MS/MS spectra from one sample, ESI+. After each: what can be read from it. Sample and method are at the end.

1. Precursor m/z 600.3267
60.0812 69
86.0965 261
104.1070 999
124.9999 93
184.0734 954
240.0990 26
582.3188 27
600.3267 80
Ion C30H51NO9P+, likely [M+H]+ of C30H50NO9P; structure open. Elutes at 213 s.
Assigned peaks: 60.0812 = C3H10N+; 86.0965 = C5H12N+; 104.1070 = C5H14NO+; 124.9999 = C2H6O4P+; 184.0734 = C5H15NO4P+; 600.3267 = precursor

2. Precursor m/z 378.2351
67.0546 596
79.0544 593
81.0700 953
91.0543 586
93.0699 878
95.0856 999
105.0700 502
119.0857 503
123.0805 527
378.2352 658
Tentative composition C22H33O5+. What was isolated is the M+1 isotope of that ion. Elutes at 216 s.

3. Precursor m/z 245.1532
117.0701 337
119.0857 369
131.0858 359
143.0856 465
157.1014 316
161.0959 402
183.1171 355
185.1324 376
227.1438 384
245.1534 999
Mass differences fit H2O to 227.1438, C2H4O2 to 185.1324. Low-mass fragments fit 157.1014 C12H13+, 143.0856 C11H11+, 131.0858 C10H11+, 119.0857 C9H11+, 117.0701 C9H9+. Elutes at 216 s.

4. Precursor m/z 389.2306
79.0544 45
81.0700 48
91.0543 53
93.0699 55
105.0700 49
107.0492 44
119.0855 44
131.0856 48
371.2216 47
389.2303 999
Ion C21H34NaO5+, likely [M+Na]+ of C21H34O5; structure open. This ion alone may not settle the call. Elutes at 217 s.
Assigned peaks: 79.0544 = C6H7+; 81.0700 = C6H9+; 91.0543 = C7H7+; 93.0699 = C7H9+; 105.0700 = C8H9+; 107.0492 = C7H7O+; 119.0855 = C9H11+; 131.0856 = C10H11+; 389.2303 = precursor

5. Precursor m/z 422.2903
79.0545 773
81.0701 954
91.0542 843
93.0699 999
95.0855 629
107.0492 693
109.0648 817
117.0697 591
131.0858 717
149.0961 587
Ion C24H40NO5+, likely [M+NH4]+ of C24H36O5; structure open. Elutes at 219 s.
Assigned peaks: 79.0545 = C6H7+; 81.0701 = C6H9+; 91.0542 = C7H7+; 93.0699 = C7H9+; 95.0855 = C7H11+; 107.0492 = C7H7O+; 109.0648 = C7H9O+; 117.0697 = C9H9+; 131.0858 = C10H11+; 149.0961 = C10H13O+

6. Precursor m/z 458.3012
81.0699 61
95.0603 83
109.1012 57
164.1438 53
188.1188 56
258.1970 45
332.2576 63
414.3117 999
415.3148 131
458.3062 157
Mass differences fit CO2 to 414.3117. Candidate ion formulas, none certain: C26H40N3O4+ 0.60. Top candidate: [M+H]+ of C26H39N3O4. If C26H40N3O4+: assigned ions: 414.3117 C25H40N3O2+, 332.2576 C21H34NO2+, 258.1970 C16H24N3+, 188.1188 C11H14N3+, 164.1438 C11H18N+, 109.1012 C8H13+, 95.0603 C5H7N2+, 81.0699 C6H9+. Elutes at 219 s.

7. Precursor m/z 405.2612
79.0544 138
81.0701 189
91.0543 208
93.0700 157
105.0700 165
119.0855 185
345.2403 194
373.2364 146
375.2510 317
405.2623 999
Tentative composition C24H37O5+. Elutes at 222 s.
Candidates for C24H36O5 [M+H]+, with the chance of each: lovastatin, CCC(C)C(=O)OC1CC(C)C=C2C=CC(C)C(CCC3CC(O)CC(=O)O3)C21 10%; something else 90%
Assigned peaks: 79.0544 = C6H7+; 81.0701 = C6H9+; 91.0543 = C7H7+; 93.0700 = C7H9+; 105.0700 = C8H9+; 119.0855 = C9H11+; 373.2364 = C23H33O4+ loss of CH4O; 375.2510 = C23H35O4+ loss of CH2O; 405.2623 = precursor

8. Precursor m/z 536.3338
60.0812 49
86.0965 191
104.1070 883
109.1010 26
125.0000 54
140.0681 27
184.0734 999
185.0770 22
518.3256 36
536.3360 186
Tentatively the lipid LPC 18:2;O (C26H50NO8P, [M+H]+). Elutes at 223 s.
Assigned peaks: 60.0812 = C3H10N+; 86.0965 = C5H12N+; 104.1070 = C5H14NO+; 125.0000 = C2H6O4P+; 184.0734 = C5H15NO4P+; 536.3360 = precursor

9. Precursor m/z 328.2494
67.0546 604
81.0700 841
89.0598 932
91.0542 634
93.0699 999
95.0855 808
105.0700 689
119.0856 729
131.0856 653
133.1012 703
Ion C18H34NO4+, likely [M+NH4]+ of C18H30O4; structure open. Elutes at 223 s.
Assigned peaks: 67.0546 = C5H7+; 81.0700 = C6H9+; 91.0542 = C7H7+; 93.0699 = C7H9+; 95.0855 = C7H11+; 105.0700 = C8H9+; 119.0856 = C9H11+; 131.0856 = C10H11+; 133.1012 = C10H13+

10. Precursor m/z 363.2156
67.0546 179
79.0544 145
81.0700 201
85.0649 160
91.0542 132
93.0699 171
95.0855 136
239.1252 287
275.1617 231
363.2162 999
Ion formula C21H31O5+; adduct and structure open. Elutes at 224 s.
Assigned peaks: 67.0546 = C5H7+; 79.0544 = C6H7+; 81.0700 = C6H9+; 85.0649 = C5H9O+; 91.0542 = C7H7+; 93.0699 = C7H9+; 95.0855 = C7H11+; 363.2162 = precursor

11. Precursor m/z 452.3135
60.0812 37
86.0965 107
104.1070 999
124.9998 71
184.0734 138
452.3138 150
Ion C22H47NO6P+, likely [M+H]+ of C22H46NO6P; structure open. Elutes at 225 s.
Assigned peaks: 86.0965 = C5H12N+; 104.1070 = C5H14NO+; 124.9998 = C2H6O4P+; 184.0734 = C5H15NO4P+; 452.3138 = precursor

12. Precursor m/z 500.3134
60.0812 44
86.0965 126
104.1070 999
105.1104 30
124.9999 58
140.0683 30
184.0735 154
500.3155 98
Ion formula C26H47NO6P+; adduct and structure open. Elutes at 225 s.
Assigned peaks: 60.0812 = C3H10N+; 86.0965 = C5H12N+; 104.1070 = C5H14NO+; 124.9999 = C2H6O4P+; 184.0735 = C5H15NO4P+; 500.3155 = precursor

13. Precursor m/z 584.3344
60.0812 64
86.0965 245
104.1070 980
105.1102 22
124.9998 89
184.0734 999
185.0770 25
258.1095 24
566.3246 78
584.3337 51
Tentatively the lipid LPC 22:6;O (C30H50NO8P, [M+H]+). Elutes at 228 s.
Assigned peaks: 60.0812 = C3H10N+; 86.0965 = C5H12N+; 104.1070 = C5H14NO+; 124.9998 = C2H6O4P+; 184.0734 = C5H15NO4P+; 566.3246 = C30H49NO7P+ loss of H2O; 584.3337 = precursor

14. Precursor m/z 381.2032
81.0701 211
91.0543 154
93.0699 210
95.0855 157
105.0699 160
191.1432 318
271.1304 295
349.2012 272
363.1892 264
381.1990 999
Low-mass fragments fit 105.0699 C8H9+, 95.0855 C7H11+, 93.0699 C7H9+, 91.0543 C7H7+, 81.0701 C6H9+. Elutes at 228 s.

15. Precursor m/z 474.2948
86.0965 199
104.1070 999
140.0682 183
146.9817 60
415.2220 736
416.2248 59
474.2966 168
Tentatively the lipid LPC O-14:1 (C22H46NO6P, [M+Na]+). Elutes at 229 s.
Assigned peaks: 86.0965 = C5H12N+; 104.1070 = C5H14NO+; 140.0682 = C5H11NNaO2+; 146.9817 = C2H5NaO4P+; 415.2220 = C19H37NaO6P+ loss of C3H9N; 474.2966 = precursor

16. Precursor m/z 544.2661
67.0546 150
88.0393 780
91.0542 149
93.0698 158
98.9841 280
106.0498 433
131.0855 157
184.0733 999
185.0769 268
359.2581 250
Likely the lipid LPS 20:5 (C26H42NO9P, [M+H]+). Elutes at 234 s.
Assigned peaks: 67.0546 = C5H7+; 88.0393 = C3H6NO2+; 91.0542 = C7H7+; 93.0698 = C7H9+; 98.9841 = H4O4P+; 106.0498 = C3H8NO3+; 131.0855 = C10H11+; 184.0733 = C5H15NO4P+; 359.2581 = C23H35O3+

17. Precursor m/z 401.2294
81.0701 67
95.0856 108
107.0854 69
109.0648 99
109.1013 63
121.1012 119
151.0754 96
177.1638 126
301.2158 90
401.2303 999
Tentative composition C22H34NaO5+. Elutes at 235 s.
Assigned peaks: 81.0701 = C6H9+; 95.0856 = C7H11+; 107.0854 = C8H11+; 109.0648 = C7H9O+; 109.1013 = C8H13+; 121.1012 = C9H13+; 151.0754 = C9H11O2+; 177.1638 = C13H21+; 301.2158 = C20H29O2+; 401.2303 = precursor

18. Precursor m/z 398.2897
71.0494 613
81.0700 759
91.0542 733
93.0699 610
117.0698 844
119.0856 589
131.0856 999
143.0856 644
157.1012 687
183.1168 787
Ion C22H40NO5+, likely [M+NH4]+ of C22H36O5; structure open. Elutes at 236 s.
Assigned peaks: 71.0494 = C4H7O+; 81.0700 = C6H9+; 91.0542 = C7H7+; 93.0699 = C7H9+; 117.0698 = C9H9+; 119.0856 = C9H11+; 131.0856 = C10H11+; 143.0856 = C11H11+; 157.1012 = C12H13+; 183.1168 = C14H15+

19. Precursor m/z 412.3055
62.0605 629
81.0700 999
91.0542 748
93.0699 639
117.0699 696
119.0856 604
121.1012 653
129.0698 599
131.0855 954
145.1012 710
Ion C23H42NO5+, likely [M+H]+ of C23H41NO5; structure open. Elutes at 236 s.
Assigned peaks: 62.0605 = C2H8NO+; 81.0700 = C6H9+; 91.0542 = C7H7+; 93.0699 = C7H9+; 117.0699 = C9H9+; 119.0856 = C9H11+; 121.1012 = C9H13+; 129.0698 = C10H9+; 131.0855 = C10H11+; 145.1012 = C11H13+

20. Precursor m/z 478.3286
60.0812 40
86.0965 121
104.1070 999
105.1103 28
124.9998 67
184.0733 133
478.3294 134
Likely the lipid LPC O-16:2 (C24H48NO6P, [M+H]+). Elutes at 237 s.
Assigned peaks: 60.0812 = C3H10N+; 86.0965 = C5H12N+; 104.1070 = C5H14NO+; 124.9998 = C2H6O4P+; 184.0733 = C5H15NO4P+; 478.3294 = precursor

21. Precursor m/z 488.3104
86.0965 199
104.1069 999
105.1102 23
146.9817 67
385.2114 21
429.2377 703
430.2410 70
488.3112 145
Ion C23H48NNaO6P+, likely [M+Na]+ of C23H48NO6P; structure open. Class: Glycerophospholipids. Elutes at 237 s.
Assigned peaks: 86.0965 = C5H12N+; 104.1069 = C5H14NO+; 146.9817 = C2H5NaO4P+; 429.2377 = C20H39NaO6P+ loss of C3H9N; 488.3112 = precursor

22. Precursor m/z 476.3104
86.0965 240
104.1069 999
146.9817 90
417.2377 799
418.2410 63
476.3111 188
Likely the lipid LPC O-14:0 (C22H48NO6P, [M+Na]+). Elutes at 238 s.
Assigned peaks: 86.0965 = C5H12N+; 104.1069 = C5H14NO+; 146.9817 = C2H5NaO4P+; 417.2377 = C19H39NaO6P+ loss of C3H9N; 476.3111 = precursor

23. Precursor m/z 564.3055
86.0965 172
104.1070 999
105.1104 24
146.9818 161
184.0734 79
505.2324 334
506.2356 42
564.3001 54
Tentatively the lipid LPC 20:5 (C28H48NO7P, [M+Na]+). Elutes at 238 s.
Assigned peaks: 86.0965 = C5H12N+; 104.1070 = C5H14NO+; 146.9818 = C2H5NaO4P+; 505.2324 = C25H39NaO7P+ loss of C3H9N; 564.3001 = precursor

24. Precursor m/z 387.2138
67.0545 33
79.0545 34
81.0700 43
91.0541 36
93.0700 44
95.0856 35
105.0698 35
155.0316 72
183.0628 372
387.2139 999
Ion C21H32NaO5+, likely [M+Na]+ of C21H32O5; structure open. Elutes at 238 s.
Assigned peaks: 67.0545 = C5H7+; 79.0545 = C6H7+; 81.0700 = C6H9+; 91.0541 = C7H7+; 93.0700 = C7H9+; 95.0856 = C7H11+; 105.0698 = C8H9+; 155.0316 = C5H8NaO4+; 183.0628 = C7H12NaO4+; 387.2139 = precursor

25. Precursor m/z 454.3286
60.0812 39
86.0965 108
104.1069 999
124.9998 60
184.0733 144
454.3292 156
Likely the lipid LPC O-14:0 (C22H48NO6P, [M+H]+). Elutes at 238 s.
Assigned peaks: 86.0965 = C5H12N+; 104.1069 = C5H14NO+; 124.9998 = C2H6O4P+; 184.0733 = C5H15NO4P+; 454.3292 = precursor

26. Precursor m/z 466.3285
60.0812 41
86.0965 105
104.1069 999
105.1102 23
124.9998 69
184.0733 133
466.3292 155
Tentatively the lipid LPC O-15:1 (C23H48NO6P, [M+H]+). Elutes at 239 s.
Assigned peaks: 60.0812 = C3H10N+; 86.0965 = C5H12N+; 104.1069 = C5H14NO+; 124.9998 = C2H6O4P+; 184.0733 = C5H15NO4P+; 466.3292 = precursor

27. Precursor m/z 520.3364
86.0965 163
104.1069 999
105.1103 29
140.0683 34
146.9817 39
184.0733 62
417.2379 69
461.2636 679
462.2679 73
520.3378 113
Ion C24H52NNaO7P+, likely [M+Na]+ of C24H52NO7P; structure open. Elutes at 240 s.
Candidates for C24H52NO7P [M+Na]+, with the chance of each: 1-O-(1-hydroxyhexadecyl)-glycero-3-phosphocholine, CCCCCCCCCCCCCCCC(O)OCC(O)COP(=O)([O-])OCC[N+](C)(C)C 17%; CCCCCCCCCCCCCCCCOOCC(O)COP(=O)([O-])OCC[N+](C)(C)C 5%; something else 78%
Assigned peaks: 86.0965 = C5H12N+; 104.1069 = C5H14NO+; 417.2379 = C19H39NaO6P+; 461.2636 = C21H43NaO7P+ loss of C3H9N; 520.3378 = precursor

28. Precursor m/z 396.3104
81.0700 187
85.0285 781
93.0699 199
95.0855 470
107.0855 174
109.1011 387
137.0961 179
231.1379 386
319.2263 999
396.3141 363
Tentative composition C23H42NO4+. Elutes at 241 s.
Assigned peaks: 81.0700 = C6H9+; 85.0285 = C4H5O2+; 93.0699 = C7H9+; 95.0855 = C7H11+; 107.0855 = C8H11+; 109.1011 = C8H13+; 137.0961 = C9H13O+; 319.2263 = C20H31O3+ loss of C3H11NO; 396.3141 = precursor

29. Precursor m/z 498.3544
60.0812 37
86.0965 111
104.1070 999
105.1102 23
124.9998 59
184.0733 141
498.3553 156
Ion C24H53NO7P+, likely [M+H]+ of C24H52NO7P; structure open. Elutes at 241 s.
Candidates for C24H52NO7P [M+H]+, with the chance of each: 1-O-(1-hydroxyhexadecyl)-glycero-3-phosphocholine, CCCCCCCCCCCCCCCC(O)OCC(O)COP(=O)([O-])OCC[N+](C)(C)C 30%; CCCCCCCCCCCCCCC(O)COCC(O)COP(=O)([O-])OCC[N+](C)(C)C (in silico) 3%; something else 67%
Assigned peaks: 86.0965 = C5H12N+; 104.1070 = C5H14NO+; 124.9998 = C2H6O4P+; 184.0733 = C5H15NO4P+; 498.3553 = precursor

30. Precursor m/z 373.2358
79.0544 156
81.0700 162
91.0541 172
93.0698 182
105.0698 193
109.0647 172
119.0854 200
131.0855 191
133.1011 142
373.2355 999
Ion C23H33O4+, likely [M+H]+ of C23H32O4; structure open. Elutes at 243 s.
Candidates for C23H32O4 [M+H]+, with the chance of each: Prorenoate, CC12CCC(=O)C=C1C1CC1C1C2CCC2(C)C1CCC2(O)CCC(=O)O 16%; CCC=CCC(O)C=CC=CCC=CC=CC(C=O)CC=CCCOC=O 6%; something else 78%
Assigned peaks: 79.0544 = C6H7+; 81.0700 = C6H9+; 91.0541 = C7H7+; 93.0698 = C7H9+; 105.0698 = C8H9+; 109.0647 = C7H9O+; 119.0854 = C9H11+; 131.0855 = C10H11+; 133.1011 = C10H13+; 373.2355 = precursor

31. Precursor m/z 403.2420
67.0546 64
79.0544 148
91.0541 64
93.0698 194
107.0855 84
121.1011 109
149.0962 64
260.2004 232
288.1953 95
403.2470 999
Ion C22H36NaO5+, likely [M+Na]+ of C22H36O5; structure open. Elutes at 245 s.
Candidates for C22H36O5 [M+Na]+, with the chance of each: Limaprost, CCCCC(C)CC(O)C=CC1C(O)CC(=O)C1CCCCC=CC(=O)O 10%; Dihomo-PGI2, CCCCCC(O)C=CC1C(O)CC2OC(=CCCCCCC(=O)O)CC21 5%; CCC=CCC=CCC(O)C=CC1C(O)CC(O)C1CCCCCC(=O)O 5%; CC(=O)OC1C(O)C(C)=C(CCC(C)CC(=O)O)C2(C)CCCC(C)(C)C12 4%; something else 76%
Assigned peaks: 67.0546 = C5H7+; 79.0544 = C6H7+; 91.0541 = C7H7+; 93.0698 = C7H9+; 107.0855 = C8H11+; 121.1011 = C9H13+; 149.0962 = C10H13O+; 403.2470 = precursor

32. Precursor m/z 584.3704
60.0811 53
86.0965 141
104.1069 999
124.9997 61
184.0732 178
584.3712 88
Tentative composition C31H55NO7P+. Elutes at 246 s.
Assigned peaks: 60.0811 = C3H10N+; 86.0965 = C5H12N+; 104.1069 = C5H14NO+; 124.9997 = C2H6O4P+; 184.0732 = C5H15NO4P+; 584.3712 = precursor

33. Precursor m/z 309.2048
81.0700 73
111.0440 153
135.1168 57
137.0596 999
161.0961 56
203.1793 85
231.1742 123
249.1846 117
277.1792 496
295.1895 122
Ion C18H29O4+, likely [M+H]+ of C18H28O4; structure open. Elutes at 247 s.
Assigned peaks: 81.0700 = C6H9+; 111.0440 = C6H7O2+; 135.1168 = C10H15+; 137.0596 = C8H9O2+; 161.0961 = C11H13O+; 203.1793 = C15H23+; 231.1742 = C16H23O+ loss of C2H6O3; 249.1846 = C16H25O2+ loss of C2H4O2; 277.1792 = C17H25O3+ loss of CH4O; 295.1895 = C17H27O4+ loss of CH2

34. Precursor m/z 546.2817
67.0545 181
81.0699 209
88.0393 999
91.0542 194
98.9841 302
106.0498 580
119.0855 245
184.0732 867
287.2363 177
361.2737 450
Tentatively the lipid LPS 20:4 (C26H44NO9P, [M+H]+). Elutes at 247 s.
Assigned peaks: 67.0545 = C5H7+; 81.0699 = C6H9+; 88.0393 = C3H6NO2+; 91.0542 = C7H7+; 98.9841 = H4O4P+; 106.0498 = C3H8NO3+; 119.0855 = C9H11+; 184.0732 = C5H15NO4P+; 287.2363 = C20H31O+; 361.2737 = C23H37O3+

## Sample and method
Source given for the study: environmental samples
Instrument: Q Exactive
Preparation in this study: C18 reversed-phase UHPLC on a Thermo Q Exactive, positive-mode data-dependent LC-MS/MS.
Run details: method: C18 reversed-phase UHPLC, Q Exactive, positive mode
Study: EMP 500 Metabolomics
Tags: EMP500, Earth Microbiome Project, Metabolomics
Accession: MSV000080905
